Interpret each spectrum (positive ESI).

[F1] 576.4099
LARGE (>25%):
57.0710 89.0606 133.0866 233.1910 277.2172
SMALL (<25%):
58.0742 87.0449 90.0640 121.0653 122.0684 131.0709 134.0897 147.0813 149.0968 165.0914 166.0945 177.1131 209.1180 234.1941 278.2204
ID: Likely Anapoe-X-114, CC(C)(C)CC(C)(C)c1ccc(OCCOCCOCCOCCOCCOCCOCCOCCO)cc1 (C30H54O9, [M+NH4]+). Likely class: Benzene and substituted derivatives. Retention time: 10.9 min.
Structure candidates for C30H54O9 [M+NH4]+, most likely first: Anapoe-X-114, CC(C)(C)CC(C)(C)c1ccc(OCCOCCOCCOCCOCCOCCOCCOCCO)cc1: 0.72 | other: 0.28
Peaks: 57.0710 C4H9+ | 87.0449 C4H7O2+ | 89.0606 C4H9O2+ | 121.0653 C8H9O+ | 133.0866 C6H13O3+ | 147.0813 C10H11O+ | 165.0914 C10H13O2+ | 177.1131 C8H17O4+ | 209.1180 C12H17O3+ | 233.1910 C16H25O+ | 277.2172 C18H29O2+

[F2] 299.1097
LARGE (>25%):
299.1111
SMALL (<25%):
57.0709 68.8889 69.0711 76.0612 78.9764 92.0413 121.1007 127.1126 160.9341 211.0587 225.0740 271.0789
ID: Tentatively Triethyl citrate, CCOC(=O)CC(O)(CC(=O)OCC)C(=O)OCC (C12H20O7, [M+Na]+). Likely class: Carboxylic acids and derivatives. Retention time: 11.0 min.
Structure candidates for C12H20O7 [M+Na]+, most likely first: Triethyl citrate, CCOC(=O)CC(O)(CC(=O)OCC)C(=O)OCC: 0.64 | other: 0.36
Peaks: 57.0709 C4H9+ | 69.0711 C5H9+ | 127.1126 C8H15O+ | 211.0587 C8H12NaO5+ (loss of C4H8O2) | 225.0740 C9H14NaO5+ (loss of C3H6O2) | 271.0789 C10H16NaO7+ (loss of C2H4) | 299.1111 precursor

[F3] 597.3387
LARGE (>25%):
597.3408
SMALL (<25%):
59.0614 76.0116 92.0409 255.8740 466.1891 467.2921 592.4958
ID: Composition C30H54KO9+; not identified further. This ion alone may not settle the call. Retention time: 10.9 min.

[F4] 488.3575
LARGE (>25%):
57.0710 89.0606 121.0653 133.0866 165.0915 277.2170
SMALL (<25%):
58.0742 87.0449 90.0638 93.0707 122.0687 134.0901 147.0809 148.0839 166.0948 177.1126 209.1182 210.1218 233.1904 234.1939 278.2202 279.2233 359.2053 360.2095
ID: Likely CC(C)(C)CC(C)(C)c1ccc(OCCOCCOCCOCCOCCOCCO)cc1 (C26H46O7, [M+NH4]+). Likely class: Benzene and substituted derivatives. Retention time: 11.0 min.
Structure candidates for C26H46O7 [M+NH4]+, most likely first: CC(C)(C)CC(C)(C)c1ccc(OCCOCCOCCOCCOCCOCCO)cc1: 0.72 | other: 0.28
Peaks: 57.0710 C4H9+ | 87.0449 C4H7O2+ | 121.0653 C8H9O+ | 147.0809 C10H11O+ | 165.0915 C10H13O2+ | 209.1182 C12H17O3+ | 233.1904 C16H25O+

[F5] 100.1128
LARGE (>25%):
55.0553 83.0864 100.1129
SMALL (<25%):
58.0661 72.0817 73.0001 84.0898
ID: Likely Cyclohexylamine, NC1CCCCC1 (C6H13N, [M+H]+). Retention time: 11.0 min.
Structure candidates for C6H13N [M+H]+, most likely first: Cyclohexylamine, NC1CCCCC1: 0.71 | other: 0.29
Peaks: 55.0553 C4H7+ (loss of C2H7N) | 58.0661 C3H8N+ (loss of C3H6) | 72.0817 C4H10N+ (loss of C2H4) | 83.0864 C6H11+ (loss of NH3) | 100.1129 precursor

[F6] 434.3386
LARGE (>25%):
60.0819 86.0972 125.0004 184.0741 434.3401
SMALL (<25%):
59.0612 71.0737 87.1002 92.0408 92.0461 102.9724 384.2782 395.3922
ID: Likely formula C23H48NO4P ([M+H]+, ion C23H49NO4P+). Likely class: Organonitrogen compounds. Retention time: 10.9 min.
Structure candidates for C23H48NO4P [M+H]+, most likely first: oleylphosphocholine, CCCCCCCCC=CCCCCCCCCOP(=O)([O-])OCC[N+](C)(C)C: 0.30 | other: 0.70
Peaks: 60.0819 C3H10N+ | 86.0972 C5H12N+ | 125.0004 C2H6O4P+ | 184.0741 C5H15NO4P+ | 434.3401 precursor

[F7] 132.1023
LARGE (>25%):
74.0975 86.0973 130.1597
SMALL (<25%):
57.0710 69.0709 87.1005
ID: Composition C6H14NO2+; not identified further. Likely class: Carboxylic acids and derivatives. Retention time: 10.9 min.
Peaks: 57.0710 C4H9+ (loss of C2H5NO2) | 69.0709 C5H9+ (loss of CH5NO2) | 74.0975 C4H12N+ (loss of C2H2O2) | 86.0973 C5H12N+ (loss of CH2O2)

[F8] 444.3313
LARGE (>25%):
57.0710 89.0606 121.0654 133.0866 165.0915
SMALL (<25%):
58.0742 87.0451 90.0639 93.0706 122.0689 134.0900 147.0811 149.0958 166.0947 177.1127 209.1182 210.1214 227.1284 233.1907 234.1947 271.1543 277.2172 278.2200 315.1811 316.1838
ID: Likely CC(C)(C)CC(C)(C)c1ccc(OCCOCCOCCOCCOCCO)cc1 (C24H42O6, [M+NH4]+). Likely class: Benzene and substituted derivatives. Retention time: 11.0 min.
Structure candidates for C24H42O6 [M+NH4]+, most likely first: CC(C)(C)CC(C)(C)c1ccc(OCCOCCOCCOCCOCCO)cc1: 0.75 | other: 0.25
Peaks: 57.0710 C4H9+ | 87.0451 C4H7O2+ | 121.0654 C8H9O+ | 147.0811 C10H11O+ | 165.0915 C10H13O2+ | 209.1182 C12H17O3+ | 227.1284 C12H19O4+ | 233.1907 C16H25O+ | 315.1811 C16H27O6+

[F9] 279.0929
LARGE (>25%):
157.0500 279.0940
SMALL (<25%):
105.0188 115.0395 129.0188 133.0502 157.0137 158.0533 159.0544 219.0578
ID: Ion formula probably C18H16OP+. Much of the strong signal is not assigned to this ion. Retention time: 10.9 min.

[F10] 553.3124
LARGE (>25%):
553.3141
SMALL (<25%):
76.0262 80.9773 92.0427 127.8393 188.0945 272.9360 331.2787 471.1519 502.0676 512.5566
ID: Composition C28H50KO8+; not identified further. This ion alone may not settle the call. Retention time: 11.0 min.

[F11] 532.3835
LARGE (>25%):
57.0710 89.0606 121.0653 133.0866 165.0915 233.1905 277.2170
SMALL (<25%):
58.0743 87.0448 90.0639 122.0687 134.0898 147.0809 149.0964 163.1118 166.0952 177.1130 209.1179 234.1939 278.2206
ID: Likely CC(C)(C)CC(C)(C)c1ccc(OCCOCCOCCOCCOCCOCCOCCO)cc1 (C28H50O8, [M+NH4]+). Likely class: Benzene and substituted derivatives. Retention time: 11.0 min.
Structure candidates for C28H50O8 [M+NH4]+, most likely first: CC(C)(C)CC(C)(C)c1ccc(OCCOCCOCCOCCOCCOCCOCCO)cc1: 0.78 | other: 0.22
Peaks: 57.0710 C4H9+ | 87.0448 C4H7O2+ | 121.0653 C8H9O+ | 147.0809 C10H11O+ | 165.0915 C10H13O2+ | 209.1179 C12H17O3+ | 233.1905 C16H25O+ | 277.2170 C18H29O2+

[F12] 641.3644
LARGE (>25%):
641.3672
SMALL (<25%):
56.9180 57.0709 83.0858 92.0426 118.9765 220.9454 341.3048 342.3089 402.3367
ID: Likely formula C32H58O10 ([M+K]+, ion C32H58KO10+). This ion alone may not settle the call. Retention time: 10.9 min.
Peaks: 57.0709 C4H9+ | 83.0858 C6H11+ | 341.3048 C21H41O3+ | 641.3672 precursor

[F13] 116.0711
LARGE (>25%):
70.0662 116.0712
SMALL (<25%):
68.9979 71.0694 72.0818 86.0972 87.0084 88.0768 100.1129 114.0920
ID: Tentatively Proline, O=C(O)C1CCCN1 or a related isomer (C5H9NO2, [M+H]+). Likely class: Carboxylic acids and derivatives. Retention time: 11.0 min.
Structure candidates for C5H9NO2 [M+H]+, most likely first: Proline, O=C(O)C1CCCN1: 0.48 | other: 0.52
Peaks: 70.0662 C4H8N+ (loss of CH2O2) | 72.0818 C4H10N+ (loss of CO2)

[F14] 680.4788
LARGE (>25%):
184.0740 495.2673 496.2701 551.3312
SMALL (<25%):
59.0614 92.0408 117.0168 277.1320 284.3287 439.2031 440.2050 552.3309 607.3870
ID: Ion formula probably C42H67NO4P+. Retention time: 11.0 min.
Peaks: 184.0740 C5H15NO4P+ | 439.2031 C26H32O4P+ | 495.2673 C30H40O4P+ | 551.3312 C34H48O4P+

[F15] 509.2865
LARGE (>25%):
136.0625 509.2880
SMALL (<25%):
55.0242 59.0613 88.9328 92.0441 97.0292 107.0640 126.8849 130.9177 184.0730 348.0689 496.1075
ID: Composition C26H46KO7+; not identified further. This ion alone may not settle the call. Retention time: 11.0 min.

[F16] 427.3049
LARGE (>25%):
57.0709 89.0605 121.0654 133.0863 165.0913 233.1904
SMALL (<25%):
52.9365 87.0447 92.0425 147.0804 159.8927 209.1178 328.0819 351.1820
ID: Tentatively CC(C)(C)CC(C)(C)c1ccc(OCCOCCOCCOCCOCCO)cc1 (C24H42O6, [M+H]+). Likely class: Benzene and substituted derivatives. Retention time: 11.0 min.
Structure candidates for C24H42O6 [M+H]+, most likely first: CC(C)(C)CC(C)(C)c1ccc(OCCOCCOCCOCCOCCO)cc1: 0.67 | other: 0.33
Peaks: 57.0709 C4H9+ | 87.0447 C4H7O2+ | 121.0654 C8H9O+ | 147.0804 C10H11O+ | 165.0913 C10H13O2+ | 209.1178 C12H17O3+ | 233.1904 C16H25O+

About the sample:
Source: Homo sapiens
MS platform: Q Exactive
Study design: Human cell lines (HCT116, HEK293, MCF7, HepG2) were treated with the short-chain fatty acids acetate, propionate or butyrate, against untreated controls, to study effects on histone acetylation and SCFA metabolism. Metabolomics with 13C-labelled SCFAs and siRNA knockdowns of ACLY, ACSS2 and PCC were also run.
Material: cultured cells
Title: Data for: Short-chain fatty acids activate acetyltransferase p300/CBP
